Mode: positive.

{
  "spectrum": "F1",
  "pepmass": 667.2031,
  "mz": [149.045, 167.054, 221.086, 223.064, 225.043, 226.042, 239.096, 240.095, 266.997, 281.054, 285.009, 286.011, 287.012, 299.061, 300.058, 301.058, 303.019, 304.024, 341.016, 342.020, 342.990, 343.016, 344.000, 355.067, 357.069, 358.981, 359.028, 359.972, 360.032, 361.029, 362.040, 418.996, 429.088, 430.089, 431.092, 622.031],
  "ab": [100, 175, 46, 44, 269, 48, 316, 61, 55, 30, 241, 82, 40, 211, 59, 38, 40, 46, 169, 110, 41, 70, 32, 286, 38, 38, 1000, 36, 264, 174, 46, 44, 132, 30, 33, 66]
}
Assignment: Likely siloxane background ion. It comes off at 12.6 min.

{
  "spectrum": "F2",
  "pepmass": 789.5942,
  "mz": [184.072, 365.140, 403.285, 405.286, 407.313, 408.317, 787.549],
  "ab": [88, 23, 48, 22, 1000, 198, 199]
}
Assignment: Tentative composition C46H82N2O6P+. It comes off at 10.6 min.

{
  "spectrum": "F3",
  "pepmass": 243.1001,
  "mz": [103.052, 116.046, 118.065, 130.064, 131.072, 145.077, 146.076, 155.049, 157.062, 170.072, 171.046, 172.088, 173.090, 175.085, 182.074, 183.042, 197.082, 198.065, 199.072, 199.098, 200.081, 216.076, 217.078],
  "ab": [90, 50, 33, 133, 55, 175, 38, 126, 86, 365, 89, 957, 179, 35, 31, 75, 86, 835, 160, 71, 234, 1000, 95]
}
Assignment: Likely formula C11H10N6O ([M+H]+, ion C11H11N6O+). It comes off at 1.7 min.

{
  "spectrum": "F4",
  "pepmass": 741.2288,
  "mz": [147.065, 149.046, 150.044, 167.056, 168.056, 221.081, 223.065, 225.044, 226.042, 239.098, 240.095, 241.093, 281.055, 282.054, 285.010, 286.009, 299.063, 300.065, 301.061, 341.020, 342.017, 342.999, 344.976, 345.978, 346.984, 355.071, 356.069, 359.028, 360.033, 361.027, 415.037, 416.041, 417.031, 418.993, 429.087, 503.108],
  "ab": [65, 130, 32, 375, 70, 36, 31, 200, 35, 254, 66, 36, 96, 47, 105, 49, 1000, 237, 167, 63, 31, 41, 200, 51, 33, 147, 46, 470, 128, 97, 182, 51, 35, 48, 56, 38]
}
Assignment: Likely siloxane background ion. It comes off at 13.5 min.

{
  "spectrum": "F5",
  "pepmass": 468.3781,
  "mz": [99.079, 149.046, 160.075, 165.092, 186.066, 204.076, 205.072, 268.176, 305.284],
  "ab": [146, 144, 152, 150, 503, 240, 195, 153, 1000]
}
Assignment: Tentative composition C29H51NNaO2+. Another ion of the same compound would help confirm this. It comes off at 11.2 min.

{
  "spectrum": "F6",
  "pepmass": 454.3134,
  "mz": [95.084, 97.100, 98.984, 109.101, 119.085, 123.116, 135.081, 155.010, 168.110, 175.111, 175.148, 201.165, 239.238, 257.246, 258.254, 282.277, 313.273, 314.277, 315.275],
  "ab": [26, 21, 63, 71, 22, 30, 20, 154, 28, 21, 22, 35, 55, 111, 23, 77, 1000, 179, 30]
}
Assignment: Tentative composition C25H44NO6+. This spectrum alone may not be enough to confirm it. It comes off at 5.3 min.

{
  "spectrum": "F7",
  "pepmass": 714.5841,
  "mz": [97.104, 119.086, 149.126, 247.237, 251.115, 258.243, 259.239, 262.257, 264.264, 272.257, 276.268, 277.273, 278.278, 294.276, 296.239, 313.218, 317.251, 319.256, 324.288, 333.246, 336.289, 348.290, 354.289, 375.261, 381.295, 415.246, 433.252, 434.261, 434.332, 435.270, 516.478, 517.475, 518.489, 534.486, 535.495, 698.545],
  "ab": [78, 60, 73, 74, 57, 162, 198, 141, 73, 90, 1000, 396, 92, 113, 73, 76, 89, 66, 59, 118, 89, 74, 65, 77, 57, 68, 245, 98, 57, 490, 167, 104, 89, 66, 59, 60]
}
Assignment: Tentative composition C41H80NO8+. It comes off at 12.2 min.
Chance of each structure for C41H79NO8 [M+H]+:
0.13 CCCCCCCCCCCCCCCC(=O)NC(COC(OC(CO)C(C)O)C(O)O)C(O)C=CCCC=C(C)CCCCCCCCC
0.04 CCCCCCCCCCCCCC=CC(O)C(COC1OC(CO)C(C)(O)C(O)C1O)NC(=O)CCCCCCCCCCCCCCC
0.83 other

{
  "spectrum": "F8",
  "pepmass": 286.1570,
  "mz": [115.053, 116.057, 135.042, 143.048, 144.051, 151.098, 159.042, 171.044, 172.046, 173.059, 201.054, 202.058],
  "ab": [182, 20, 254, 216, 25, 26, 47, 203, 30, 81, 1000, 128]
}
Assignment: Tentative composition C16H20N3O2+. It comes off at 4.1 min.

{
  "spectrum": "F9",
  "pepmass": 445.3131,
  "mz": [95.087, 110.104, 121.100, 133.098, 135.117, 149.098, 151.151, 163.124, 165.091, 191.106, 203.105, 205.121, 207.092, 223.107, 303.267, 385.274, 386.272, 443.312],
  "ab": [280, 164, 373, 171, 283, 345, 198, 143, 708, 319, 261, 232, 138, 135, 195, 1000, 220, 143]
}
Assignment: Tentative composition C31H41O2+. It comes off at 10.6 min.

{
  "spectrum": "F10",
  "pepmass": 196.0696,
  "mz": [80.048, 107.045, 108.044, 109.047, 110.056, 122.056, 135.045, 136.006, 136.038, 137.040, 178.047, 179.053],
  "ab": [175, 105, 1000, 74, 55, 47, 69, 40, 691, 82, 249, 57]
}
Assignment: Tentative composition C8H10N3O3+. It comes off at 0.7 min.
Chance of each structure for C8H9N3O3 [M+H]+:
0.13 NC(=O)NC(=O)c1cc(N)ccc1O (in silico)
0.87 other

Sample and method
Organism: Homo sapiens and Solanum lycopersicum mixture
Mass spectrometer: maXis
This injection: serum percent: 0; extract: 70/30 methanol/water, SPE Oasis HLB; material: mixture of human serum (NIST SRM 1950), human fecal extracts and tomato seedling extract
Data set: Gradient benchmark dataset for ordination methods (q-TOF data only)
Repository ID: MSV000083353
